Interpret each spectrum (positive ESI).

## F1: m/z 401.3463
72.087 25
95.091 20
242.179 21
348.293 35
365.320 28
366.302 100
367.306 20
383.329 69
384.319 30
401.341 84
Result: Neutral losses: NH3 to 384.319. RT = 4.8 min

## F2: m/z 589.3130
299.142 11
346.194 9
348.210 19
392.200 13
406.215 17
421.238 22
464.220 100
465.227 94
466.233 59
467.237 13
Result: Tentative formulas, best first: C31H45N2O9+, score 0.08. RT = 4.9 min

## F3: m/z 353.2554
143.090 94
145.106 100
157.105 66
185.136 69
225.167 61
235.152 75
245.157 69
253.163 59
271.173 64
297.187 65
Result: Tentative formulas, best first: C21H37O2S+, score 0.53. Top candidate: [M+H]+ of C21H36O2S. Under C21H37O2S+: main product ions: 297.187 C17H29O2S+, 271.173 C15H27O2S+, 253.163 C15H25OS+, 245.157 C13H25O2S+, 235.152 C15H23S+, 225.167 C14H25S+, 185.136 C11H21S+, 157.105 C9H17S+, 145.106 C8H17S+, 143.090 C8H15S+. RT = 5.1 min

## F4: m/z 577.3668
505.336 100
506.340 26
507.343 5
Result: Tentative formulas, best first: C33H54O6P+, score 0.19. RT = 5.5 min

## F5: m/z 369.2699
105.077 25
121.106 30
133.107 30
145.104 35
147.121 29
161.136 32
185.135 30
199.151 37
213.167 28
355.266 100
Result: Tentative formulas, best first: C19H37N4OS+, score 0.14. RT = 5.6 min

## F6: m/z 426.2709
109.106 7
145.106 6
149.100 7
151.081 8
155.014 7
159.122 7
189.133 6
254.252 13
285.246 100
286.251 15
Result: Tentative formulas, best first: C23H40NO4S+, score 0.11. RT = 6.1 min

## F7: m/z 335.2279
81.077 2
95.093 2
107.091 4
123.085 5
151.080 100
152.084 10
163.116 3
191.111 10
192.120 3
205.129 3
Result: Tentative formulas, best first: C17H35O4S+, score 0.57. Top candidate: [M+H]+ of C17H34O4S. Under C17H35O4S+: assigned ions: 191.111 C9H19O2S+, 151.080 C6H15O2S+. RT = 6.1 min

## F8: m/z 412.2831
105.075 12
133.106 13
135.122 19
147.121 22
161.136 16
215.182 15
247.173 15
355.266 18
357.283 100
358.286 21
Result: Tentative formulas, best first: C26H38NO3+, score 0.09. RT = 6.2 min

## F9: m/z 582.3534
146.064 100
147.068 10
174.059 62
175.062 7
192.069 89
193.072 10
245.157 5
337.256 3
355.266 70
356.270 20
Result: Tentative composition C30H50N3O6S+. The selected precursor is its M+2 isotope peak. Estimated probability 0.55. RT = 6.3 min

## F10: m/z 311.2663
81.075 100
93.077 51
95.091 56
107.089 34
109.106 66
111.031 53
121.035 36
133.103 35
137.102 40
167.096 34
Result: Unknown. RT = 6.7 min

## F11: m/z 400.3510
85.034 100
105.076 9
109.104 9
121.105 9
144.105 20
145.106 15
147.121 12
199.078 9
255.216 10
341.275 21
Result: Neutral losses: C3H9N to 341.275. RT = 6.9 min

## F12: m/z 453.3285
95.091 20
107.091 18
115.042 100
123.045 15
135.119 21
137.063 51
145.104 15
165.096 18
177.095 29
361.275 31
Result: Fragments with one fitting formula: 135.119 C10H15+. RT = 6.9 min

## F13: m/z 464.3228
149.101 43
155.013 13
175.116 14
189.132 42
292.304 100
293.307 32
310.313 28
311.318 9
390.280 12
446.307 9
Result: Tentative formulas, best first: C27H46NO3S+, score 0.34. RT = 6.9 min

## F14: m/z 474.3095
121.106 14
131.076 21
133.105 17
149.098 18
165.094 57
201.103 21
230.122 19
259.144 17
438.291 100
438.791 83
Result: Neutral losses: 2 H2O to 438.291. Fragments with one fitting formula: 149.098 C10H13O+. RT = 7.1 min

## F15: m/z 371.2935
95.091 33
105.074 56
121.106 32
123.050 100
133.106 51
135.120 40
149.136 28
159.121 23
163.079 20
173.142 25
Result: Tentative composition C25H39O2+. This scan alone may not settle the call. RT = 7.1 min

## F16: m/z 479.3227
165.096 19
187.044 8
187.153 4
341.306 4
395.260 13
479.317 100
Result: Tentative formulas, best first: C28H47O4S+, score 0.34. RT = 7.6 min

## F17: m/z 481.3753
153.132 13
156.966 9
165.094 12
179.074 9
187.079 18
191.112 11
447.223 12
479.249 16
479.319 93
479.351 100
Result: Likely siloxane background ion. This scan alone may not settle the call. Estimated probability 0.89. RT = 8.0 min

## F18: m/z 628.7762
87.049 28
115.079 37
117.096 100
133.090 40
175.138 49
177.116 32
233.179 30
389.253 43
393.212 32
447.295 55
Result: Likely siloxane background ion. This scan alone may not settle the call. Estimated probability 0.88. RT = 9.0 min

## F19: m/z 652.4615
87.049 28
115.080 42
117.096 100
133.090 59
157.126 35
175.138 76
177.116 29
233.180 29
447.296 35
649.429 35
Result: Unknown. RT = 9.4 min

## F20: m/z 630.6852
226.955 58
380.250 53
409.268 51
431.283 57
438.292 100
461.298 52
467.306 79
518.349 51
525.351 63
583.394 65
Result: Likely inorganic or metal-containing ion. This scan alone may not settle the call. Estimated probability 0.70. RT = 11.6 min

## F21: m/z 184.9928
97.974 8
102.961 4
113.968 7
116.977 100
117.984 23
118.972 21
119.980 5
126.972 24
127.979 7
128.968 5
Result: Likely inorganic or metal-containing ion. Estimated probability 0.80. RT = 12.4 min

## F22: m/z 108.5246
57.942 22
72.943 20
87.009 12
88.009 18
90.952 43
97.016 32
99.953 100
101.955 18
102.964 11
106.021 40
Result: Likely inorganic or metal-containing ion. Estimated probability 0.80. RT = 12.4 min

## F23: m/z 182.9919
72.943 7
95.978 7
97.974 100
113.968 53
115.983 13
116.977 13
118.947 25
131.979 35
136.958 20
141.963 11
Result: Likely inorganic or metal-containing ion. Estimated probability 0.80. RT = 12.5 min

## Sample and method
Organism or sample type: Mus musculus
Mass spectrometer: impact
Sample: material: feces; method: LC-MS C18 positive ESI, maXis Impact; latitude and longitude as deposited: 32.84 N, 117.26 W; health: Chagas disease (infected); time: day 10 post-infection; treatment: Trypanosoma cruzi infection (CL+Luc); extract: 50% methanol; infection phase: post
